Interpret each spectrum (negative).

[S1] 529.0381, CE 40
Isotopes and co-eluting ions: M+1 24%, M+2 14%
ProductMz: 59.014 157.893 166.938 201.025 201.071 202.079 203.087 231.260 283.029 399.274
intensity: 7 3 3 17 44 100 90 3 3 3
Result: Formula candidates: C20H18O15P-, score 0.89. If right, neutral C20H19O15P, [M-H]-. Assuming C20H18O15P-: main product ions: 201.025 C4H9O9-, 59.014 C2H3O2-. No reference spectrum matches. Eluted at 266 s.

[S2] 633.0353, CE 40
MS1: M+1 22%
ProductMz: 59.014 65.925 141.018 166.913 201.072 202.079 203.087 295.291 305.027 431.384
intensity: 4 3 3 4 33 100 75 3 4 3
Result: Formula candidates: C20H18N4O18P-, score 0.12. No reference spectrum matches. Eluted at 266 s.

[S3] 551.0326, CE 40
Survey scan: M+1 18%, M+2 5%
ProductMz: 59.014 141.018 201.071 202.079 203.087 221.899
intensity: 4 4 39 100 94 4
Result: Likely salt cluster ion: C14H21O14Na6-. This scan alone may not settle the call. Estimated probability 0.92. Eluted at 267 s.

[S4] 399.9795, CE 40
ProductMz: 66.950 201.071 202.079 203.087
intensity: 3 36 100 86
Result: Likely salt cluster ion: C8H14NO10PNa2K-. This scan alone may not settle the call. Estimated probability 0.82. The spectrum may be mixed. Eluted at 268 s.

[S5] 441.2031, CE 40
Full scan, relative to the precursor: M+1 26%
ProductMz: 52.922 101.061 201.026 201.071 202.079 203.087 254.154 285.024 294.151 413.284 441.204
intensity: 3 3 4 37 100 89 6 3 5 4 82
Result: Formula candidates: C24H29N2O6-, score 0.75. If right, neutral C24H30N2O6, [M-H]-. Assuming C24H29N2O6-: fragment formulas: 294.151 C19H20NO2-, 254.154 C17H20NO-. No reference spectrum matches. Eluted at 268 s.

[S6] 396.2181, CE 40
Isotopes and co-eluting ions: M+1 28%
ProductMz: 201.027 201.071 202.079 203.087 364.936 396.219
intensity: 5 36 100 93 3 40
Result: Formula candidates: C24H30NO4-, score 0.83. If right, neutral C24H31NO4, [M-H]-. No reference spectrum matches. Eluted at 274 s.

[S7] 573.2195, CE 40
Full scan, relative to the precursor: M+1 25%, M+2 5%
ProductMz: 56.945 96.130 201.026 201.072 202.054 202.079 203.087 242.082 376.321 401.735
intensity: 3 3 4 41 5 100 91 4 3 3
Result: Formula candidates: C27H33N4O10-, score 0.34. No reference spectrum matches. Eluted at 281 s.

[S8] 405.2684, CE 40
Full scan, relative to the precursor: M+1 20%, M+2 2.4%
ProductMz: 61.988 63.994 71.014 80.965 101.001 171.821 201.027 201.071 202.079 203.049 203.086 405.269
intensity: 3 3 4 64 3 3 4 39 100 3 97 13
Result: Formula candidates: C21H41O5S-, score 0.10. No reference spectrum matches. Eluted at 284 s.

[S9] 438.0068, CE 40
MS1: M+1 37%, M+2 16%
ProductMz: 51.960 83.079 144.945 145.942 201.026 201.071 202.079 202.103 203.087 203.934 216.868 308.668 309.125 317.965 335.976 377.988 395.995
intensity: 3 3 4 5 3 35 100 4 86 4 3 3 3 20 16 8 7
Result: Likely copper adduct ion: CuC18H17NO6S-. Estimated probability 0.58. Eluted at 285 s.

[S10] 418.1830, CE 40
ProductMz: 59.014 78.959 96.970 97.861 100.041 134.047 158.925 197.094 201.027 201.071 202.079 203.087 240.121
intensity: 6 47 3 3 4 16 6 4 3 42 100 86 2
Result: By mass alone: 134.047 C5H4N5-, 59.014 C2H3O2-. Formula: undetermined. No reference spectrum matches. The spectrum may be mixed. Eluted at 286 s.

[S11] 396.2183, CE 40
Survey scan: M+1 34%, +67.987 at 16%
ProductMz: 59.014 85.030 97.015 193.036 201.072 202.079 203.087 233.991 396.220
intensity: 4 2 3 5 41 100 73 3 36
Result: Formula candidates: C24H30NO4-, score 0.83. If right, neutral C24H31NO4, [M-H]-. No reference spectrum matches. Eluted at 286 s.

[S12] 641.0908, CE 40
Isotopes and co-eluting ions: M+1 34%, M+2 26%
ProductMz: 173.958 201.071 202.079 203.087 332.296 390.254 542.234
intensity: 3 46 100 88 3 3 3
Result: Formula candidates: C26H26O17P-, score 0.52; C27H26ClO16-, score 0.19. If right, neutral C26H27O17P, [M-H]-. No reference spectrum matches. Eluted at 289 s.

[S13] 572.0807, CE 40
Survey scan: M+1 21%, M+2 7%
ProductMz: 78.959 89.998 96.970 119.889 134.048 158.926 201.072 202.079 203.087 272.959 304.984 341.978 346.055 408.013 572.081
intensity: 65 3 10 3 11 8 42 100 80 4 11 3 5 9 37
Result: [M-H]- of C16H25N5O14P2; a weak lead is CC1OC(OP(=O)(O)OP(=O)(O)OCC2OC(n3cnc4c(N)ncnc43)C(O)C2O)C(O)C(O)C1O or something close to it. Estimated probability 0.52. Eluted at 295 s.
Peaks: 572.081 C16H24N5O14P2- (precursor) | 304.984 C6H11O10P2- | 134.048 C5H4N5- | 96.970 H2O4P- | 78.959 O3P-
Possible structures for C16H25N5O14P2 [M-H]- (probability): CC1OC(OP(=O)(O)OP(=O)(O)OCC2OC(n3cnc4c(N)ncnc43)C(O)C2O)C(O)C(O)C1O: 0.21 | COC1OC(COP(=O)(O)OP(=O)(O)OCC2OC(n3cnc4c(N)ncnc43)C(O)C2O)C(O)C1O: 0.05 | other: 0.74

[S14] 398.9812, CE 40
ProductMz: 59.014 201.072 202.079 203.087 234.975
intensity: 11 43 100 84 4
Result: Likely copper adduct ion: CuC12H16O9S-. Estimated probability 0.55. Eluted at 295 s.

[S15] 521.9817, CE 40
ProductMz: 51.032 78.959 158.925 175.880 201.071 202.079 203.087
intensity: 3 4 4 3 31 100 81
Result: Ion formula C10H15N5O14P3-; adduct and structure open. The spectrum may be mixed. Eluted at 298 s.

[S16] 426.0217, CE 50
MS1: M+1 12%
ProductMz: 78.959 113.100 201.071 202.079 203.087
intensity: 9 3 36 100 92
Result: Formula candidates: C17H18BrClN3O3-, score 0.14. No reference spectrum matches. Eluted at 299 s.

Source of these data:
MS platform: Thermo Orbitrap Exploris 120
Sample metadata: run type: pooled QC; chromatography: HILIC; Premier ZHILIC column (2.1 × 100 mm, 1.7 μm); material: Colon
Data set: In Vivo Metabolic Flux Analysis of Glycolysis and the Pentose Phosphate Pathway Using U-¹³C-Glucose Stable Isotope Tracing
